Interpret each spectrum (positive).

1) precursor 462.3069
71.050 10 (C4H7O+)
81.070 4 (C6H9+)
95.086 7 (C7H11+)
107.086 5 (C8H11+)
109.101 6 (C8H13+)
121.101 5 (C9H13+)
125.096 19 (C8H13O+)
133.101 32 (C10H13+)
143.107 41 (C8H15O2+)
145.101 6 (C11H13+)
147.116 7 (C11H15+)
149.132 17 (C11H17+)
159.116 6 (C12H15+)
167.143 100 (C11H19O+)
169.122 6
201.163 13
219.174 83 (C15H23O+)
237.185 20 (C15H25O2+)
Result: Ion C23H44NO8+, likely [M+NH4]+ of C23H40O8; structure open. Elutes at 5.2 min.

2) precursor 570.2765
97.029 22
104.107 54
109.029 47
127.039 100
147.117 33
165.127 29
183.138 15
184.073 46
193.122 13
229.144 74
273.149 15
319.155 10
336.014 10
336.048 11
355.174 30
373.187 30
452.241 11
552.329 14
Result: Low-mass fragments fit 147.117 C11H15+, 104.107 C5H14NO+, 97.029 C5H5O2+. Elutes at 5.2 min.

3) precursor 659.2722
138.092 8 (C8H12NO+)
204.064 4
285.123 8 (C16H17N2O3+)
335.102 4 (C19H15N2O4+)
337.118 8
339.133 7
355.128 6 (C19H19N2O5+)
367.129 34 (C20H19N2O5+)
369.145 16 (C20H21N2O5+)
460.187 5 (C26H26N3O5+ (loss of C9H13NO4))
474.203 4 (C27H28N3O5+ (loss of C8H11NO4))
492.213 100 (C27H30N3O6+ (loss of C8H9NO3))
518.192 6 (C28H28N3O7+ (loss of C7H11NO2))
519.201 5 (C30H31O8+ (loss of C5H8N4O))
520.209 8 (C28H30N3O7+ (loss of C7H9NO2))
534.223 18 (C29H32N3O7+ (loss of C6H7NO2))
641.259 15 (C35H37N4O8+ (loss of H2O))
659.273 4 (C35H39N4O9+ precursor)
Result: Tentative composition C35H39N4O9+. Elutes at 5.2 min.

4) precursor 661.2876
138.091 31 (C8H12NO+)
150.055 33 (C8H8NO2+)
162.055 47 (C9H8NO2+)
164.071 82 (C9H10NO2+)
164.107 21 (C10H14NO+)
180.102 25 (C10H14NO2+)
204.066 81 (C11H10NO3+)
281.128 100 (C17H17N2O2+)
313.154 35 (C15H23NO6+•)
339.134 27 (C19H19N2O4+)
369.144 56
430.177 30 (C25H24N3O4+)
462.203 25 (C26H28N3O5+ (loss of C9H13NO4))
494.191 24 (C26H28N3O7+ (loss of C9H13NO2))
518.190 32
611.244 25
629.260 21 (C34H37N4O8+ (loss of CH4O))
643.272 25
Result: Ion C35H41N4O9+, likely [M+H]+ of C35H40N4O9; structure open. A better scan would help confirm this. Elutes at 5.2 min.

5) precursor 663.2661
64.924 5
242.100 6
315.875 6
442.175 13
460.189 17 (C26H26N3O5+)
472.150 10 (C26H22N3O6+ (loss of C8H17NO4))
473.160 37
474.165 26
504.177 15 (C27H26N3O7+ (loss of C7H13NO3))
505.184 100 (C24H29N2O10+ (loss of C10H10N2))
506.191 26 (C24H30N2O10+•)
523.197 17 (C29H31O9+ (loss of C5H8N4O))
613.233 11 (C33H33N4O8+ (loss of CH6O2))
645.251 7
Result: Tentative composition C34H39N4O10+. Elutes at 5.3 min.

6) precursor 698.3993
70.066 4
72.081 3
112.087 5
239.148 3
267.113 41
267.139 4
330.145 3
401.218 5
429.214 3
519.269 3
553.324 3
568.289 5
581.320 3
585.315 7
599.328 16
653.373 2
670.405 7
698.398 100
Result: Mass differences fit CO to 670.405. Low-mass fragments fit 112.087 C5H10N3+, 72.081 C4H10N+, 70.066 C4H8N+. Elutes at 5.3 min.

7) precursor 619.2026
50.065 2
77.872 2
85.029 4
96.868 2
135.960 3
195.029 49 (C9H7O5+)
233.081 10 (C13H13O4+)
249.076 8 (C13H13O5+)
292.141 4
299.091 100 (C17H15O5+)
325.141 4
329.065 3
336.037 8
336.072 4
353.138 55 (C21H21O5+)
371.149 7 (C21H23O6+)
602.109 3
619.201 11 (C30H35O14+ precursor)
Result: Tentative composition C30H35O14+. A better scan would help confirm this. Elutes at 5.3 min.

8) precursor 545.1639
256.284 2
272.053 2
317.084 21 (C11H18NaO9+)
390.717 2
545.163 100 (C25H30NaO12+ precursor)
Result: Ion C25H30NaO12+, likely [M+Na]+ of C25H30O12; structure open. A better scan would help confirm this. Elutes at 5.4 min.

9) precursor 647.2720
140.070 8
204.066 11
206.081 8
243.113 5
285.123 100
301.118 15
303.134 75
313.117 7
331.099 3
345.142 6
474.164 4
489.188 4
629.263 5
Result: Tentative composition C33H43O13+. This ion alone may not settle the call. Some main peaks are unassigned, so the spectrum may be mixed. Elutes at 5.4 min.

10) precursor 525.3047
119.866 1
141.096 1
232.002 1
232.092 1
259.170 1
277.178 4 (C15H26NaO3+)
289.053 3 (C9H14NaO9+)
345.240 2
358.808 1
393.364 2
411.201 2
421.222 1
439.229 3 (C21H36NaO8+ (loss of C5H10O))
463.227 3
481.241 49 (C23H38NaO9+ (loss of C3H8))
505.179 1
507.219 9
525.303 100 (C26H46NaO9+ precursor)
Result: Tentative composition C26H46NaO9+. Elutes at 5.4 min.

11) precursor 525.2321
155.897 1
244.996 1
245.064 1 (C8H14NaO7+)
277.176 2
289.052 2 (C9H14NaO9+)
300.916 1
319.157 2
336.030 2
336.068 3
345.240 2 (C20H34NaO3+ (loss of C4H4O8))
347.253 1
373.401 1
373.449 1
439.231 2 (C21H36NaO8+ (loss of C3H2O3))
463.227 2
481.240 21 (C23H38NaO9+ (loss of CO2))
507.218 6
525.230 100 (C24H38NaO11+ precursor)
Result: Ion C24H38NaO11+, likely [M+Na]+ of C24H38O11; structure open. A better scan would help confirm this. Elutes at 5.4 min.

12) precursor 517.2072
137.059 4
233.081 16 (C13H13O4+)
239.071 4 (C15H11O3+)
305.078 3
307.103 4
337.109 4 (C20H17O5+ (loss of C7H16O5))
337.143 100 (C21H21O4+ (loss of C6H12O6))
355.120 4
400.346 4
478.705 3
Result: Tentative composition C27H33O10+. Elutes at 5.5 min.

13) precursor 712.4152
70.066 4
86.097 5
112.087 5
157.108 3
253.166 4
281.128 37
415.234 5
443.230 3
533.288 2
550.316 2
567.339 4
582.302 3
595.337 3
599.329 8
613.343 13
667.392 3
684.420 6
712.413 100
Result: Mass differences fit CO to 684.420. Low-mass fragments fit 157.108 C6H13N4O+, 112.087 C5H10N3+, 86.097 C5H12N+, 70.066 C4H8N+. Elutes at 5.5 min.

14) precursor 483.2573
81.071 1
82.932 1
135.116 1
243.047 39 (C8H12NaO7+)
245.063 31 (C8H14NaO7+)
251.146 1
261.183 3 (C15H26NaO2+)
263.198 12 (C15H28NaO2+)
316.279 1
335.960 1
335.996 2
336.029 1
483.257 100 (C23H40NaO9+ precursor)
Result: Tentative composition C23H40NaO9+. Elutes at 5.5 min.

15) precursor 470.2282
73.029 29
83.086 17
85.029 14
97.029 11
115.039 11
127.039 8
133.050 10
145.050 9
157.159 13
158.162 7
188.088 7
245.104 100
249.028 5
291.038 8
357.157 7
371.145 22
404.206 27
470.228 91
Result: Low-mass fragments fit 115.039 C5H7O3+, 97.029 C5H5O2+, 85.029 C4H5O2+, 83.086 C6H11+, 73.029 C3H5O2+. Elutes at 5.7 min.

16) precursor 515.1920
131.049 2
179.034 2
231.065 7 (C13H11O4+)
249.076 11 (C13H13O5+)
283.097 3
325.143 2
335.128 3
353.138 100 (C21H21O5+ (loss of C6H10O5))
515.190 11 (C27H31O10+ precursor)
Result: Tentative composition C27H31O10+. Elutes at 5.8 min.

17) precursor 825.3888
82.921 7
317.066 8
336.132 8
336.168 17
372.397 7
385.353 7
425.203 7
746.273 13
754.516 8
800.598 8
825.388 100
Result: Tentative composition C39H62NaO17+. This ion alone may not settle the call. Elutes at 6.0 min.

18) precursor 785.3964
85.029 17 (C4H5O2+)
91.039 7 (C3H7O3+)
97.029 8 (C5H5O2+)
119.086 5 (C9H11+)
131.086 8 (C10H11+)
223.169 5 (C14H23O2+)
333.220 14
336.133 11
336.172 15 (C22H24O3+•)
341.248 7 (C23H33O2+)
351.230 36
369.242 27 (C24H33O3+)
386.392 5
387.250 9
443.279 100 (C27H39O5+)
461.289 55 (C27H41O6+)
644.041 6
746.167 9
Result: Tentative composition C39H61O16+. Likely class: Steroids and steroid derivatives. Elutes at 6.0 min.

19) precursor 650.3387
69.071 8 (C5H9+)
81.071 31 (C6H9+)
85.029 8 (C4H5O2+)
93.070 15 (C7H9+)
95.086 64 (C7H11+)
97.102 8 (C7H13+)
105.018 8 (C3H5O4+)
107.086 29 (C8H11+)
109.101 69 (C8H13+)
121.101 46 (C9H13+)
123.117 24 (C9H15+)
127.039 12 (C6H7O3+)
135.117 37 (C10H15+)
137.132 12 (C10H17+)
149.132 95 (C11H17+)
163.149 11 (C12H19+)
205.195 100 (C15H25+)
336.153 14 (C25H20O+•)
Result: Ion C30H52NO14+, likely [M+NH4]+ of C30H48O14; structure open. Elutes at 6.1 min.

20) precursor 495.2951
85.029 19 (C4H5O2+)
91.039 16 (C3H7O3+)
107.086 16 (C8H11+)
121.101 16 (C9H13+)
159.117 18 (C12H15+)
171.117 18 (C13H15+)
325.216 18
333.242 29 (C21H33O3+ (loss of C6H10O5))
363.251 16
367.226 35
375.254 20 (C23H35O4+ (loss of C4H8O4))
385.237 25 (C24H33O4+ (loss of C3H10O4))
417.264 20 (C25H37O5+ (loss of C2H6O3))
429.264 18 (C26H37O5+ (loss of CH6O3))
441.262 50
459.273 46
477.285 45 (C27H41O7+ (loss of H2O))
495.296 100 (C27H43O8+ precursor)
Result: Tentative composition C27H43O8+. Elutes at 6.4 min.

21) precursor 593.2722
147.116 4 (C11H15+)
155.010 7 (C3H8O5P+)
159.117 4
161.132 10
173.133 4
175.148 9 (C13H19+)
217.196 4 (C16H25+)
241.195 30 (C18H25+)
259.205 24 (C18H27O+)
261.036 4
315.230 8
317.062 5
333.242 100 (C21H33O3+)
335.073 8 (C9H20O11P+)
336.190 4
413.208 6 (C21H34O6P+ (loss of C6H12O6))
575.262 13 (C27H44O11P+ (loss of H2O))
593.269 10 (C27H46O12P+ precursor)
Result: Probably LPI 18:4, C27H45O12P, as [M+H]+. Elutes at 6.5 min.

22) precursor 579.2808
95.086 3
175.148 12 (C13H19+)
176.152 8
230.993 5
249.004 5
295.109 2
302.343 3
341.052 5 (C9H18NaO10S+)
353.266 100 (C19H38NaO4+)
411.426 2
579.273 10
Result: Probably SQMG 16:0, C25H48O11S, as [M+Na]+. Elutes at 6.6 min.

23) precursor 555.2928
57.071 8 (C4H9+)
71.086 7 (C5H11+)
81.070 5 (C6H9+)
83.086 6 (C6H11+)
85.102 5 (C6H13+)
95.086 9 (C7H11+)
97.102 3
98.985 7 (H4O4P+)
109.029 4
109.101 6 (C8H13+)
123.117 3
155.010 100 (C3H8O5P+)
239.237 12 (C16H31O+)
313.273 77 (C19H37O3+)
317.063 9 (C9H18O10P+)
393.239 7
401.288 5
537.281 3
Result: A weak lead: LPI 16:0, C25H49O12P, [M+H-H2O]+. Elutes at 6.7 min.

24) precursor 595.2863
176.993 3 (C3H7NaO5P+)
203.053 7 (C6H12NaO6+)
265.008 14 (C6H11NaO8P+)
283.019 29 (C6H13NaO9P+)
287.057 5
301.072 5
313.274 20 (C19H37O3+)
335.261 3 (C21H35O3+)
336.096 2
336.145 4
336.183 3
353.270 3 (C21H37O4+)
357.058 3
415.222 39 (C19H37NaO6P+ (loss of C6H12O6))
428.073 2
433.231 8
577.282 6
595.288 100 (C25H49NaO12P+ precursor)
Result: Probably LPI 16:0, C25H49O12P, as [M+Na]+. Elutes at 6.7 min.

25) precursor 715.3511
82.916 7
237.976 5
263.257 9
272.890 5
336.150 14 (C23H18N3+)
336.188 12 (C26H24+•)
553.297 16
586.083 6
594.747 6
715.350 100 (C43H47N4O6+ precursor)
Result: Tentative composition C43H47N4O6+. A better scan would help confirm this. Elutes at 6.8 min.

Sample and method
Organism: Tephrosia virginiana
Instrument: Orbitrap Fusion
Setting: botanical garden, adult live plants
Title: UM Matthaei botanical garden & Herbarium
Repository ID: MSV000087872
